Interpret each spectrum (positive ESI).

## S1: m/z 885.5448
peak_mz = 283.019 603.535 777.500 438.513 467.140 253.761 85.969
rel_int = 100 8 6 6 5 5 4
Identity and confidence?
Best ion formula, uncertain: C45H83NaO13P+. This scan alone may not settle the call.
Peak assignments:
  m/z 283.019 C6H13NaO9P+

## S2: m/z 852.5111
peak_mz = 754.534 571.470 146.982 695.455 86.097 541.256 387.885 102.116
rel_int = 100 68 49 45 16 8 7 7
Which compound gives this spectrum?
Neutral losses: H3PO4 to 754.534. Small ions: 86.097 C5H12N+. Commonly read as 86.097 (leucine or isoleucine immonium), though other structures fit.

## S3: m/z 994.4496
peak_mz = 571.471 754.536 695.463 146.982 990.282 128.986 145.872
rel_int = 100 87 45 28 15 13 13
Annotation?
[M+H]+ of C43H67N11O12S2; probably Atosiban, CCOc1ccc(CC2NC(=O)CCSSCC(C(=O)N3CCCC3C(=O)NC(CCCN)C(=O)NCC(N)=O)NC(=O)C(CC(N)=O)NC(=O)C(C(C)O)NC(=O)C(C(C)CC)NC2=O)cc1 or a near isomer.
Structure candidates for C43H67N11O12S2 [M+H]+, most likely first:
  Atosiban, CCOc1ccc(CC2NC(=O)CCSSCC(C(=O)N3CCCC3C(=O)NC(CCCN)C(=O)NCC(N)=O)NC(=O)C(CC(N)=O)NC(=O)C(C(C)O)NC(=O)C(C(C)CC)NC2=O)cc1: 0.71
  other: 0.29
Peak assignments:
  m/z 754.536 C40H68N9O5+
  m/z 128.986 CH5O5S+

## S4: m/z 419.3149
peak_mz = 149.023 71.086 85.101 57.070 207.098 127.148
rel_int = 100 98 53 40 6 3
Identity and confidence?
Ranked ion formulas (unconfirmed): C26H43O4+ (94% of fragment height). Top candidate: [M+H]+ of C26H42O4. Assuming C26H43O4+: fragments: 149.023 C8H5O3+, 85.101 C6H13+, 71.086 C5H11+, 57.070 C4H9+. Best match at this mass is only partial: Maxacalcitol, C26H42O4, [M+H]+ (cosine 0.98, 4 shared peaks).

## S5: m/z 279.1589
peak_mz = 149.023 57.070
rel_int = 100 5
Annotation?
Tentatively Dibutyl phthalate, CCCCOC(=O)c1ccccc1C(=O)OCCCC or a related isomer (C16H22O4, [M+H]+).
Structure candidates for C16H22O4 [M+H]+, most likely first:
  Dibutyl phthalate, CCCCOC(=O)c1ccccc1C(=O)OCCCC: 0.41
  Octyl hydrogen phthalate, CCCCCCCCOC(=O)c1ccccc1C(=O)O: 0.10
  Butyl isobutyl phthalate, CCCCOC(=O)c1ccccc1C(=O)OCC(C)C: 0.06
  Diisobutyl phthalate, CC(C)COC(=O)c1ccccc1C(=O)OCC(C)C: 0.06
  other: 0.37
Peak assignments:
  m/z 149.023 C8H5O3+
  m/z 57.070 C4H9+

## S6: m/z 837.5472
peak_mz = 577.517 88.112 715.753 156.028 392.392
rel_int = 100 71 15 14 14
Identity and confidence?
Best ion formula, uncertain: C43H82O13P+. This ion alone may not settle the call. Much of the strong signal is not assigned to this ion.

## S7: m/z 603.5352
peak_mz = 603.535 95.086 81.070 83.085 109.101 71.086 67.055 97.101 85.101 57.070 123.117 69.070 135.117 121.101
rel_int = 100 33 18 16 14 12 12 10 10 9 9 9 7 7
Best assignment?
Best ion formula, uncertain: C39H71O4+.
Peak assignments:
  m/z 603.535 C39H71O4+ (precursor)
  m/z 135.117 C10H15+
  m/z 123.117 C9H15+
  m/z 121.101 C9H13+
  m/z 109.101 C8H13+
  m/z 97.101 C7H13+
  m/z 95.086 C7H11+
  m/z 85.101 C6H13+
  m/z 83.085 C6H11+
  m/z 81.070 C6H9+
  m/z 71.086 C5H11+
  m/z 69.070 C5H9+
  m/z 67.055 C5H7+
  m/z 57.070 C4H9+

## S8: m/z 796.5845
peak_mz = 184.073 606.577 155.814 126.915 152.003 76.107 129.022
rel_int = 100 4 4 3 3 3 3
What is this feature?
Best ion formula, uncertain: C45H83NO8P+. Likely class: Glycerophospholipids.
Peak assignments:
  m/z 184.073 C5H15NO4P+

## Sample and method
Organism: Homo sapiens
Mass spectrometer: Thermo Q Exactive Orbitrap
Strain: 22Rv1
Genotype: THEM6 knockout 2 (CRISPR)
Extract: butanol-methanol 1:1
Material: prostate cancer cells
Sample: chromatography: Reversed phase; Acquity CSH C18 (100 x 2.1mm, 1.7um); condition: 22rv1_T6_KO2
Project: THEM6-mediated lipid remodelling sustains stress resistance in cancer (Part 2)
